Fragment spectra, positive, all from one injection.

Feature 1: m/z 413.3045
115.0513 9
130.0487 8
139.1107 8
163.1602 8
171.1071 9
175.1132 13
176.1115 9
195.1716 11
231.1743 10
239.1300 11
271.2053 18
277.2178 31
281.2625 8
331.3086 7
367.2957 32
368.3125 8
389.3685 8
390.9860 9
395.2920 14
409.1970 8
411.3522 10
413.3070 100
Ion formula probably C27H41O3+. It comes off at 5.0 min.

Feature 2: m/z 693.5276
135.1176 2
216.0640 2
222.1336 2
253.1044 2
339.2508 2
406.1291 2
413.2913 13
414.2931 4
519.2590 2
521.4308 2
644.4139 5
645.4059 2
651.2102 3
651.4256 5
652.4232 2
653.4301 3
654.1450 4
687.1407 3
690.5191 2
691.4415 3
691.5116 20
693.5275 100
Low-mass fragments fit 135.1176 C10H15+. It comes off at 5.8 min.

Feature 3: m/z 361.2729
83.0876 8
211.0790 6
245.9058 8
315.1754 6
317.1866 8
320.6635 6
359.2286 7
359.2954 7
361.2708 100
Ion formula probably C23H37O3+. Possibly formed in the source. It comes off at 5.2 min.

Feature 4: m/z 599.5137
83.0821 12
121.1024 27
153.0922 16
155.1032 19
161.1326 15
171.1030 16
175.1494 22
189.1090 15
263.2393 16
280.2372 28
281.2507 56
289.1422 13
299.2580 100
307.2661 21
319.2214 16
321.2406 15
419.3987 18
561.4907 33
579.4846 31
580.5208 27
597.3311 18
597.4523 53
Low-mass fragments fit 121.1024 C9H13+. It comes off at 6.1 min.

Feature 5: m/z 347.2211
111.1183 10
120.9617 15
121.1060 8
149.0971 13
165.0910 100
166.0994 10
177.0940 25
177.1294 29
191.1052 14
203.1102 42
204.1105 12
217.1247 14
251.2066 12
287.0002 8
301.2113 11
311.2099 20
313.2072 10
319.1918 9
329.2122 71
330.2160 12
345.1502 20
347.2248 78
Likely formula C21H30O4 ([M+H]+, ion C21H31O4+). It comes off at 3.5 min.
Peak formulas, by exact mass: 111.1183 C8H15+ | 149.0971 C10H13O+ | 165.0910 C10H13O2+ | 177.1294 C12H17O+ | 191.1052 C12H15O2+ | 217.1247 C14H17O2+ | 319.1918 C19H27O4+ (loss of C2H4) | 329.2122 C21H29O3+ (loss of H2O) | 347.2248 C21H31O4+ precursor
Candidates for C21H30O4 [M+H]+, with the chance of each: 7'-carboxy-alpha-tocotrienol, CC(=CCCC1(C)CCc2c(C)c(O)c(C)c(C)c2O1)CCC(=O)O, p=30% | CCOC(=O)C(C)=CCCC1(C)CCc2c(C)c(O)c(C)c(C)c2O1, p=30% | something else, p=40%

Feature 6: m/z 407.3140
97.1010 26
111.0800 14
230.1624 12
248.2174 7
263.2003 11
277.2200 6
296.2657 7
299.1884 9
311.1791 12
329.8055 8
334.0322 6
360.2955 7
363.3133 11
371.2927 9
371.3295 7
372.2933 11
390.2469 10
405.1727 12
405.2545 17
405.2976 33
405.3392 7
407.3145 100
Neutral losses: 2 H2O to 371.2927. Low-mass fragments fit 97.1010 C7H13+. It comes off at 5.1 min.

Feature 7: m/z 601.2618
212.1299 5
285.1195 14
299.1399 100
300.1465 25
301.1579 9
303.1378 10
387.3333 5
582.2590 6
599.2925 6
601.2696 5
Likely formula C33H36N4O7 ([M+H]+, ion C33H37N4O7+). It comes off at 3.6 min.
Peak formulas, by exact mass: 212.1299 C11H18NO3+ | 285.1195 C11H17N4O5+ | 303.1378 C21H19O2+ | 601.2696 C33H37N4O7+ precursor

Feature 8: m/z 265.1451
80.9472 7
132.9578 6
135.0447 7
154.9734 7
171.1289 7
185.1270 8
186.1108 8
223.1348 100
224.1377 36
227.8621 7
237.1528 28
The ion is C15H21O4+. This scan alone may not settle the call. It comes off at 4.3 min.
Peak formulas, by exact mass: 135.0447 C8H7O2+ | 223.1348 C13H19O3+ (loss of C2H2O)

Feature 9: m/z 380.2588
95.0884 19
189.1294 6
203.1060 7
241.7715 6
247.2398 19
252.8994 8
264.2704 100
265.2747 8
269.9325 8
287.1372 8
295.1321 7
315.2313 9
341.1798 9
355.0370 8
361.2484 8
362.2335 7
The ion is C18H39NO5P+. Much of the strong signal is not assigned to this ion. It comes off at 4.0 min.

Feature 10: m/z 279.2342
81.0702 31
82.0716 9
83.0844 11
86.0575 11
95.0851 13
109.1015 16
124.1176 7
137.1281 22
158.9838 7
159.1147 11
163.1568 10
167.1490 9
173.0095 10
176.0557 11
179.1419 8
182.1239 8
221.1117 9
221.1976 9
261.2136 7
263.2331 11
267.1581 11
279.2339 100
Ion formula probably C18H31O2+. It comes off at 5.0 min.

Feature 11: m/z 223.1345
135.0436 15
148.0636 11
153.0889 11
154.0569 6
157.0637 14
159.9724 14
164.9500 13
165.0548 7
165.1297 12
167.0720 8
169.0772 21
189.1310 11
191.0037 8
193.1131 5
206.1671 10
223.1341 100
Ion formula probably C13H19O3+. Possibly formed in the source. It comes off at 4.3 min.

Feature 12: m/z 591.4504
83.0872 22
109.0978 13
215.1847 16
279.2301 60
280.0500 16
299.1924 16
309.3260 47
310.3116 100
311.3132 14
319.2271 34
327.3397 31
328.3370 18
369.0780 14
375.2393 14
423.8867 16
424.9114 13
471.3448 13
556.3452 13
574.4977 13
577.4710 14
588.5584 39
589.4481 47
Low-mass fragments fit 83.0872 C6H11+. It comes off at 6.2 min.

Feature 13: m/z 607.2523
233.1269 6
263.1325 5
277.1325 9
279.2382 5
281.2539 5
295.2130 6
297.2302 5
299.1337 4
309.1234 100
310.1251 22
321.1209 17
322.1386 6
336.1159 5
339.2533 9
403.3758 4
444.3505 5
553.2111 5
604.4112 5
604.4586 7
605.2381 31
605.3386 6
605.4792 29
Ion formula probably C33H36N4NaO6+. Likely class: Tetrapyrroles and derivatives. It comes off at 5.8 min.

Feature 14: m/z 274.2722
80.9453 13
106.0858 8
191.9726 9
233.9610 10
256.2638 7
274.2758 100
Ion formula probably C16H36NO2+. This scan alone may not settle the call. It comes off at 6.8 min.

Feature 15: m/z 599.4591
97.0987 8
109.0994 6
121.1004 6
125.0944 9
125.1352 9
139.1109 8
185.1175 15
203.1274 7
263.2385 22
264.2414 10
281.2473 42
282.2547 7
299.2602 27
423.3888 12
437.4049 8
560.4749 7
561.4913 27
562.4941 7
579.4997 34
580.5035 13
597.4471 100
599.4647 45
Ion formula probably C36H64NaO5+. Another ion of the same compound would help confirm this. It comes off at 6.0 min.

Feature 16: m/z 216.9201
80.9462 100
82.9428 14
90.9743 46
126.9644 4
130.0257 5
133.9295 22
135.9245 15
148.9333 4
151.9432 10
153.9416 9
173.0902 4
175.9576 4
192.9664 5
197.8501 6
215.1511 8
Reads as salt cluster ion (C2O2ClF3Na3+). It comes off at 6.9 min.

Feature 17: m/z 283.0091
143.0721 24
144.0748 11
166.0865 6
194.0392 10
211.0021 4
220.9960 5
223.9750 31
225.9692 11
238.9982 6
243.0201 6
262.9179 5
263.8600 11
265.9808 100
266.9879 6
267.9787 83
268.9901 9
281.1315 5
Likely formula C11H11BrN2O2 ([M+H]+, ion C11H12BrN2O2+). Much of the strong signal is not assigned to this ion. It comes off at 2.5 min.

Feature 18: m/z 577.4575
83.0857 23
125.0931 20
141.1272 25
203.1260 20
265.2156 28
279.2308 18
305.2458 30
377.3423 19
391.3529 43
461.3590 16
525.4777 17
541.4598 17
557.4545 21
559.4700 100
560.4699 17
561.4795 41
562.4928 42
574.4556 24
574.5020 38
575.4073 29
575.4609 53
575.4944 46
Neutral losses: HF to 557.4545. Low-mass fragments fit 83.0857 C6H11+. It comes off at 6.0 min.

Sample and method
Species: Homo sapiens
Mass spectrometer: maXis
Preparation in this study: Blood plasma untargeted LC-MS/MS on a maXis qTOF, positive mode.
Material: blood plasma
Clinical group: before antibiotics
Time: 030 min after dosing
Treatment: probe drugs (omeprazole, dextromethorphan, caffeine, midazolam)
Method: LC-MS/MS positive mode maXis
Dataset: INN - Drug Metabolism Blood
Keywords: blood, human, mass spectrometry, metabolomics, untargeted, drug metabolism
